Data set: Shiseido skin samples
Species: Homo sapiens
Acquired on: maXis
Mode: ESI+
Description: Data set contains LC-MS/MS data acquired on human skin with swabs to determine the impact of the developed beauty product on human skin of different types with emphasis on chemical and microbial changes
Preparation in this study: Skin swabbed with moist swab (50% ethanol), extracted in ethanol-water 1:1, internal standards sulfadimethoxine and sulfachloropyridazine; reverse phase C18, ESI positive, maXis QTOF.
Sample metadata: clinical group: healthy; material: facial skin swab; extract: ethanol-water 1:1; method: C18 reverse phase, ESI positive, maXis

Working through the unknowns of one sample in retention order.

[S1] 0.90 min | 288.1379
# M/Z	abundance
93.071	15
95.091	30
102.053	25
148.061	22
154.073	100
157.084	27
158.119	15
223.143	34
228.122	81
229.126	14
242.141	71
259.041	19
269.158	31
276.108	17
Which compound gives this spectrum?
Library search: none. No confident formula. Low-mass fragments fit 158.119 C8H16NO2+, 102.053 C4H8NO2+, 93.071 C7H9+.

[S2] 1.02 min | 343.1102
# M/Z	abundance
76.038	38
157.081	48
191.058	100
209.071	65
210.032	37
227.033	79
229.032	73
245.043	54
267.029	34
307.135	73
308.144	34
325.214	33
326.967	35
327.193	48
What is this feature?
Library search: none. No confident formula. Neutral losses: HCl to 307.135. Low-mass fragments fit 76.038 C2H6NO2+.

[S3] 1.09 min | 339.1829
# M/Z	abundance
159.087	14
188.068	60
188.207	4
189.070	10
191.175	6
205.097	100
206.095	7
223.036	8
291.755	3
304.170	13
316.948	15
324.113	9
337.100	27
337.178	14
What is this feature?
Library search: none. Tentative formulas, best first: C19H23N4O2+, score 0.37.

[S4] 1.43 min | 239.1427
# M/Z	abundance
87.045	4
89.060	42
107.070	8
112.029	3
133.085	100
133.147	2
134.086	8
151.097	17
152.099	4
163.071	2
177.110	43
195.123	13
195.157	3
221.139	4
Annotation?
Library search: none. No confident formula. Low-mass fragments fit 107.070 C4H11O3+, 89.060 C4H9O2+. Often a marker: 89.060 (polyethylene glycol unit); isomers are possible.

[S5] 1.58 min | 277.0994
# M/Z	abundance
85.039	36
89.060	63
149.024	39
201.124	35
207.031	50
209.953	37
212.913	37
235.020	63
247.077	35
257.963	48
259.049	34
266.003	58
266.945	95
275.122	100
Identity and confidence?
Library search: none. No confident formula. Low-mass fragments fit 89.060 C4H9O2+, 85.039 C3H5N2O+. Often a marker: 89.060 (polyethylene glycol unit); isomers are possible.

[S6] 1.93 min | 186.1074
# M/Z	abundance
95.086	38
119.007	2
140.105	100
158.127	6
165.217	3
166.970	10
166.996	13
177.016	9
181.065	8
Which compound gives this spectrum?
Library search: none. No confident formula. Low-mass fragments fit 95.086 C7H11+.

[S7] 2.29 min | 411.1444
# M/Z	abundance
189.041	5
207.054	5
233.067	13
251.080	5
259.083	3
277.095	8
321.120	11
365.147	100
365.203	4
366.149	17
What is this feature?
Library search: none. Tentative formulas, best first: C15H27N2O9S+, score 0.11.

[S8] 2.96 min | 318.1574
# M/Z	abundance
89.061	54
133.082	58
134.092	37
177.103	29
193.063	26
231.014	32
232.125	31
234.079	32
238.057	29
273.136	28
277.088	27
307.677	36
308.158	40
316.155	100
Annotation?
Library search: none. No confident formula. Neutral losses: CH3NO to 273.136. Low-mass fragments fit 89.061 C4H9O2+. Often a marker: 89.061 (polyethylene glycol unit); isomers are possible.

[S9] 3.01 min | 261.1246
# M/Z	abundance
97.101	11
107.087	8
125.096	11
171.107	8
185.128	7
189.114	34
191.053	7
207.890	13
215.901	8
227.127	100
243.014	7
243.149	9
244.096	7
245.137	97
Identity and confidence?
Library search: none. No confident formula. Low-mass fragments fit 107.087 C8H11+, 97.101 C7H13+.

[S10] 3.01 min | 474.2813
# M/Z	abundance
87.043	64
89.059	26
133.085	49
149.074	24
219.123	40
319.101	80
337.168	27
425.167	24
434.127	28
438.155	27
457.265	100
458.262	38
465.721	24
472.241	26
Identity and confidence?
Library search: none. No confident formula. Low-mass fragments fit 89.059 C4H9O2+, 87.043 C4H7O2+. Often a marker: 89.059 (polyethylene glycol unit); isomers are possible.

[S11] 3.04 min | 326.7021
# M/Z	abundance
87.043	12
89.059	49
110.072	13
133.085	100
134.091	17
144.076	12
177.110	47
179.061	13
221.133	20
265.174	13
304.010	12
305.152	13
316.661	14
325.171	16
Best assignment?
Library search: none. No confident formula. Low-mass fragments fit 89.059 C4H9O2+, 87.043 C4H7O2+. Often a marker: 89.059 (polyethylene glycol unit); isomers are possible.

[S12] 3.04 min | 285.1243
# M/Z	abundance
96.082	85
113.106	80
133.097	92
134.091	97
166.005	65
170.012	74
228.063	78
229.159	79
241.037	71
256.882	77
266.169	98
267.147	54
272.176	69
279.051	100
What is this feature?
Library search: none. No confident formula. Low-mass fragments fit 113.106 C6H13N2+, 96.082 C6H10N+.

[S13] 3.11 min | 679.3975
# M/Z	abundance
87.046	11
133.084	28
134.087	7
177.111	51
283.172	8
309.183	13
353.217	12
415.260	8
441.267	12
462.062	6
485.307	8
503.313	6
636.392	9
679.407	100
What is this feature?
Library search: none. No confident formula. Neutral losses: HNCO to 636.392. Low-mass fragments fit 87.046 C4H7O2+.

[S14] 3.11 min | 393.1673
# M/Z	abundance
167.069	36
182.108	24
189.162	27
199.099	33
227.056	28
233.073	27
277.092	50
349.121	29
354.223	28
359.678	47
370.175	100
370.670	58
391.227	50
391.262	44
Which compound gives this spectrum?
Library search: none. No confident formula.

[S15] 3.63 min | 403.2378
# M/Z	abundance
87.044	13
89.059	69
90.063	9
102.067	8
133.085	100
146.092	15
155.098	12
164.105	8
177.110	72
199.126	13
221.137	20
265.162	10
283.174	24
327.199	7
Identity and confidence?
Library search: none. No confident formula. Low-mass fragments fit 89.059 C4H9O2+, 87.044 C4H7O2+. Often a marker: 89.059 (polyethylene glycol unit); isomers are possible.

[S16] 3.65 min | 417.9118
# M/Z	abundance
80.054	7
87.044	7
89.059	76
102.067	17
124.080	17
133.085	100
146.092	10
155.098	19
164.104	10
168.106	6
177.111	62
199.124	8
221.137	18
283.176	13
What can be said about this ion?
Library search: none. No confident formula. Low-mass fragments fit 89.059 C4H9O2+, 87.044 C4H7O2+. Often a marker: 89.059 (polyethylene glycol unit); isomers are possible.

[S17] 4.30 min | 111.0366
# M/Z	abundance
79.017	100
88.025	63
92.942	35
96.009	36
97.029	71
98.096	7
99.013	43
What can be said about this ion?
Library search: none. No confident formula.

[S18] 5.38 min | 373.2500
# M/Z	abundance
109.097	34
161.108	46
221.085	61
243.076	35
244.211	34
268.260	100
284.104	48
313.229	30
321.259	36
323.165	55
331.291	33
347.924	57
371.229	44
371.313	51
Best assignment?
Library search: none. No confident formula. Neutral losses: C2H4O2 to 313.229.

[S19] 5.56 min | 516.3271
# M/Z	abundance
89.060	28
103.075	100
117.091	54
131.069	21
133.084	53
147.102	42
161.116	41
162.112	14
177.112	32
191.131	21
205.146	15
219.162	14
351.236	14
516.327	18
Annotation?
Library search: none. No confident formula. Low-mass fragments fit 89.060 C4H9O2+. Often a marker: 89.060 (polyethylene glycol unit); isomers are possible.

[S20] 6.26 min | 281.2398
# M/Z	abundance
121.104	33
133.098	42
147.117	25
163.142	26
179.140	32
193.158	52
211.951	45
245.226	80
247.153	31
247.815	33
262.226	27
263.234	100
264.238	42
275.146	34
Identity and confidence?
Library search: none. No confident formula. Low-mass fragments fit 163.142 C7H19N2O2+.

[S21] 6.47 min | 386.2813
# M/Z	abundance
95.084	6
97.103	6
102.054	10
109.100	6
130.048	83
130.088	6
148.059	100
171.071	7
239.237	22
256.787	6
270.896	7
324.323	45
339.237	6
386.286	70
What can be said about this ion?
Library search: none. No confident formula. Low-mass fragments fit 130.088 C6H12NO2+, 102.054 C4H8NO2+.

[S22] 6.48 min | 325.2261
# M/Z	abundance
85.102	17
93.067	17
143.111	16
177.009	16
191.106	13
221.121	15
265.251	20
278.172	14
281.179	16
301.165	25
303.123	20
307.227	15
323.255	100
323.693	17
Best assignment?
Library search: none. No confident formula. Low-mass fragments fit 85.102 C6H13+.

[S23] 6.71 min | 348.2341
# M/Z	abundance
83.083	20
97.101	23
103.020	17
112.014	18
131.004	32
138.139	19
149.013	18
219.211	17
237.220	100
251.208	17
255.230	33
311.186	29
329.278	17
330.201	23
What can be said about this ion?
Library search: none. No confident formula. Low-mass fragments fit 97.101 C7H13+.

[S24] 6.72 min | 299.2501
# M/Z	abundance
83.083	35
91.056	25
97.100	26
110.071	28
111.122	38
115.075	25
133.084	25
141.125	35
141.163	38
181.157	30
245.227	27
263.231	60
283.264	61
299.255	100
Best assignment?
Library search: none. No confident formula. Neutral losses: 2 H2O to 263.231. Low-mass fragments fit 141.163 C10H21+, 97.100 C7H13+.

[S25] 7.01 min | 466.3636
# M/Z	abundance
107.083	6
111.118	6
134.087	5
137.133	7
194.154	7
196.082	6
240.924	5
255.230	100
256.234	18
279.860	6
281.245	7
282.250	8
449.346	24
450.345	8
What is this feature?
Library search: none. No confident formula. Low-mass fragments fit 137.133 C10H17+, 111.118 C8H15+.

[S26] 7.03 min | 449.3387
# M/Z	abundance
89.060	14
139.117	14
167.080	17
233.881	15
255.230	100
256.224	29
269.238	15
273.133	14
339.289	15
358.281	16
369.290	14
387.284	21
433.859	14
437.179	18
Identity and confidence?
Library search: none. Tentative formulas, best first: C26H45N2O4+, score 0.13. Low-mass fragments fit 89.060 C4H9O2+.

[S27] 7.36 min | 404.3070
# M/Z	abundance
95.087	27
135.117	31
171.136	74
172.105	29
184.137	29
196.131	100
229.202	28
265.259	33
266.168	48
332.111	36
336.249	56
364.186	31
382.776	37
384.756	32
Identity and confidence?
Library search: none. No confident formula. Low-mass fragments fit 95.087 C7H11+.

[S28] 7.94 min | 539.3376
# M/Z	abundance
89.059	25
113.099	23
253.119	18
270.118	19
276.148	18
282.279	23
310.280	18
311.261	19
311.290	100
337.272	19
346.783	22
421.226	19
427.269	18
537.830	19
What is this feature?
Best ion formula, uncertain: C31H48NaO6+. This ion alone may not settle the call.

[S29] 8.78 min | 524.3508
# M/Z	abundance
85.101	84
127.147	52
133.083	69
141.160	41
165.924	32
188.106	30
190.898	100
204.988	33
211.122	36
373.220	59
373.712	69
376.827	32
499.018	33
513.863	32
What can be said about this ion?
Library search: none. No confident formula. Low-mass fragments fit 127.147 C9H19+, 85.101 C6H13+.

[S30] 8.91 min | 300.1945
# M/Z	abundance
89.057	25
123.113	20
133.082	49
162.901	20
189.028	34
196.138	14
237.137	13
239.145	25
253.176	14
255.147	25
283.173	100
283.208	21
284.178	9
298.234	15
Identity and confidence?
Best ion formula, uncertain: C19H26NO2+. A better scan would help confirm this. Some main peaks are unassigned, so the spectrum may be mixed.
